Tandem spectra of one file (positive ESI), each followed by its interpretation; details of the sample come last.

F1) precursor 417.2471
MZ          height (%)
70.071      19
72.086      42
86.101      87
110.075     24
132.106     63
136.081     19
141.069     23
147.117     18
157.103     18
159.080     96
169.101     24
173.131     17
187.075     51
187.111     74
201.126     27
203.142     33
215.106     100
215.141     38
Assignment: Unknown. Eluted at 3.0 min.

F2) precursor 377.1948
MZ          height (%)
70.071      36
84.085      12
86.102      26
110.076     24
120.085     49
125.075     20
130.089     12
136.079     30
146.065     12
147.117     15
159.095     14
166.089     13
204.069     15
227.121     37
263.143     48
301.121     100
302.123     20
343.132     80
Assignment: The ion is C16H29N2O8+. This scan alone may not settle the call. Much of the strong signal is not assigned to this ion. Eluted at 3.0 min.

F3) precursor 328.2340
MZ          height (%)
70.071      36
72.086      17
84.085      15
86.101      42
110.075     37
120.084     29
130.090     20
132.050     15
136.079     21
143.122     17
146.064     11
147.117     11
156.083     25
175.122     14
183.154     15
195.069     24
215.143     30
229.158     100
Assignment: Tentative composition C14H34NO7+. This spectrum alone may not be enough to confirm it. Much of the strong signal is not assigned to this ion. Eluted at 3.1 min.

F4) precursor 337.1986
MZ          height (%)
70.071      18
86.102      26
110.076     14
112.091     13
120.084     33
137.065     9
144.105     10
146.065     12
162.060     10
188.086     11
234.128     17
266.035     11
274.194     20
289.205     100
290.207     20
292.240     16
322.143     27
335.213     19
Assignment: Probably not a sample metabolite as such: calcium adduct ion, CaC14H35NO3S+. Estimated probability 0.59. Eluted at 3.1 min.

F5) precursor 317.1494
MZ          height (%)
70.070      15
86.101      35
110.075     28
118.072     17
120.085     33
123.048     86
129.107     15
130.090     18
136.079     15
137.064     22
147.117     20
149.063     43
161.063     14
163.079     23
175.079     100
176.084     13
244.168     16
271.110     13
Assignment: Tentative composition C15H22N2NaO4+. This ion alone may not settle the call. Much of the strong signal is not assigned to this ion. Eluted at 3.2 min.

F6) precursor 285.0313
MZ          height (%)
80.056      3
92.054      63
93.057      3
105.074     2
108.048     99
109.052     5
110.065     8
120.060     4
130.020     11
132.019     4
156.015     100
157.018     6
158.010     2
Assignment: Tentative formulas, best first: C7H14N2O6PS+ 0.11. Eluted at 3.4 min.

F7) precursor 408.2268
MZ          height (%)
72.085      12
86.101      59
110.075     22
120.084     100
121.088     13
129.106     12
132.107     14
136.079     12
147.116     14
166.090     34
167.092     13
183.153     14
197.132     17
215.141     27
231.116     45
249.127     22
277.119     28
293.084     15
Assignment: Unassigned. Eluted at 3.5 min.

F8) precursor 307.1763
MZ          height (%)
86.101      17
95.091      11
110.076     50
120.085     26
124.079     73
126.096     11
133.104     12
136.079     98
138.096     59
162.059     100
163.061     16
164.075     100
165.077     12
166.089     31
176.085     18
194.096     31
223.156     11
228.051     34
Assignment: Tentative composition C15H23N4O3+. This spectrum alone may not be enough to confirm it. Much of the strong signal is not assigned to this ion. Eluted at 3.7 min.

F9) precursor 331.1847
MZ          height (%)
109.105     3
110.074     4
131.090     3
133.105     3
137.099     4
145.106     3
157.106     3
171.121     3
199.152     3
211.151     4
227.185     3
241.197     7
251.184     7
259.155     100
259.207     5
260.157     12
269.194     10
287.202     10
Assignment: Tentative formulas, best first: C19H27N2OS+ 0.11. Eluted at 3.8 min.

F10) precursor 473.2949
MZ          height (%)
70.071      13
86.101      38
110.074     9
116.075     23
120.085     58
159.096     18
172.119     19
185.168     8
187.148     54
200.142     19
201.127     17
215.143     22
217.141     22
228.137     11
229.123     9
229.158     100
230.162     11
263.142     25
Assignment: Tentative composition C22H41N4O7+. This scan alone may not settle the call. Eluted at 3.8 min.

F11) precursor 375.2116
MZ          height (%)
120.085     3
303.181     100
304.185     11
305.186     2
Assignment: Tentative formulas, best first: C21H31N2O2S+ 0.10. Eluted at 3.9 min.

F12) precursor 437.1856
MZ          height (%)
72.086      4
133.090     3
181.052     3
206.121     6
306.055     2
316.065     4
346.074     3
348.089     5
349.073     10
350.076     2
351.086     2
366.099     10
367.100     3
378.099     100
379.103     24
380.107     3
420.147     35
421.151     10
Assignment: Tentative formulas, best first: C23H25N4O5+ 0.20. Eluted at 4.0 min.

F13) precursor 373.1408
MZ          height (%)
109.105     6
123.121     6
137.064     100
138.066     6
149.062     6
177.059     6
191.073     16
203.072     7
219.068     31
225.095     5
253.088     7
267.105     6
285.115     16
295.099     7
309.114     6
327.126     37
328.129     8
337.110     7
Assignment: Probably not a sample metabolite as such: calcium adduct ion, CaC12H29O10+. Estimated probability 0.51. Eluted at 4.1 min.

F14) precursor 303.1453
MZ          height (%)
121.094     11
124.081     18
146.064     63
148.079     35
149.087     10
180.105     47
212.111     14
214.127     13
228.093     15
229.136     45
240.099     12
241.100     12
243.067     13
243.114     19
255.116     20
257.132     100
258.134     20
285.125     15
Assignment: No annotation. Eluted at 4.2 min.

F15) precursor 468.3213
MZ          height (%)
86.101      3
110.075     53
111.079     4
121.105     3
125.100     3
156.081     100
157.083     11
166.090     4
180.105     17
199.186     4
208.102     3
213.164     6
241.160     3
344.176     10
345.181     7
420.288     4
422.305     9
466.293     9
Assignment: Tentatively CCC=CCC=CCC=CCC=CCC=CCCCCCC(=O)NC(Cc1ncc[nH]1)C(=O)O or a related isomer (C28H41N3O3, [M+H]+). This scan alone may not settle the call. Estimated probability 0.60. Eluted at 4.2 min.
Ranked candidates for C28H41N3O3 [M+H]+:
CCC=CCC=CCC=CCC=CCC=CCCCCCC(=O)NC(Cc1ncc[nH]1)C(=O)O (0.18)
none of these (0.82)
Peak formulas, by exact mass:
213.164 C16H21+
156.081 C11H10N+

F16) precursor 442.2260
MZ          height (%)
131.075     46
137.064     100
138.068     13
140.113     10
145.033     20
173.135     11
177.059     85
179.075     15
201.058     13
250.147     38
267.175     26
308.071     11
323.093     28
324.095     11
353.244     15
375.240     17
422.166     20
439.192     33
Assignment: Tentative formulas, best first: C22H36NO6S+ 0.12. Eluted at 4.5 min.

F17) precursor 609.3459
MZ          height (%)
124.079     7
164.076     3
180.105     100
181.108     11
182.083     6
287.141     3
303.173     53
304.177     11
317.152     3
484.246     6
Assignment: Tentative composition C40H46N2NaO2+. This ion alone may not settle the call. Much of the strong signal is not assigned to this ion. Eluted at 4.7 min.

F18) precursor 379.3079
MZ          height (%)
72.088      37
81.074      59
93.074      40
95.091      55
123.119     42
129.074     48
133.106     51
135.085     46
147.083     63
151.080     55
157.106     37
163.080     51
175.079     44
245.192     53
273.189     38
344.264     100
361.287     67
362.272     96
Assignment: Unknown. Eluted at 5.0 min.

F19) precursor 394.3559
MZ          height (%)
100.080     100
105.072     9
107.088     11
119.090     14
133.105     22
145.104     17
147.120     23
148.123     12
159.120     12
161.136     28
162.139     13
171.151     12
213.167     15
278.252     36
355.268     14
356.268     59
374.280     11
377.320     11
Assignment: Unknown. Eluted at 5.4 min.

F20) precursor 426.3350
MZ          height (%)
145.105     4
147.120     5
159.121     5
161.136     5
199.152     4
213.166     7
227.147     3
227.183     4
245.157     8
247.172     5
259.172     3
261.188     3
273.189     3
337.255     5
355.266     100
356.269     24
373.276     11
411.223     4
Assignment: Tentative formulas, best first: C28H44NO2+ 0.09. Eluted at 5.4 min.

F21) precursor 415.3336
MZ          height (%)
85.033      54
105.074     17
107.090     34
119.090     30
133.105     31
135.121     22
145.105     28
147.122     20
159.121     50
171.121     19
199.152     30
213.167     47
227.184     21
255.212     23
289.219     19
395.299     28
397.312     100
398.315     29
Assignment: No confident match or formula. Eluted at 5.5 min.

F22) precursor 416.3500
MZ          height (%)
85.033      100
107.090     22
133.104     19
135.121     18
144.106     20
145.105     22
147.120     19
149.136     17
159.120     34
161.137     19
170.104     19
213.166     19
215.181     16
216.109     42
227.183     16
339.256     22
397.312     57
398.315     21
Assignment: Tentative composition C27H46NO2+. This scan alone may not settle the call. Much of the strong signal is not assigned to this ion. Eluted at 5.5 min.

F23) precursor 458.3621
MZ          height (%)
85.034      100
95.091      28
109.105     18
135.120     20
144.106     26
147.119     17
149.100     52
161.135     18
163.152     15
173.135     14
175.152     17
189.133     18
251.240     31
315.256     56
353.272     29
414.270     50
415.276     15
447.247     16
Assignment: Not annotated. Eluted at 5.9 min.

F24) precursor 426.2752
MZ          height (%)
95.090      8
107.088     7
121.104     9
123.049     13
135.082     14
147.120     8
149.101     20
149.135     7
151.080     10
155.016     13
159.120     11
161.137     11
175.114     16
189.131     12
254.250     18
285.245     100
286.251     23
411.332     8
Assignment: No confident match or formula. Eluted at 6.0 min.

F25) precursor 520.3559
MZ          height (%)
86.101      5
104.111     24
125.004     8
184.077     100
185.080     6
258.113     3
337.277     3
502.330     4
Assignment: Tentative formulas, best first: C29H50N3O3S+ 0.09. Eluted at 6.5 min.

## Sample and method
Organism: Mus musculus
Instrument: impact
Time: day 24 post-infection
Material: feces
Extract: 50% methanol
Health: healthy
Treatment: uninfected control
Latitude and longitude as deposited: 32.84 N, 117.26 W
Method: LC-MS C18 positive ESI, maXis Impact
Infection phase: post
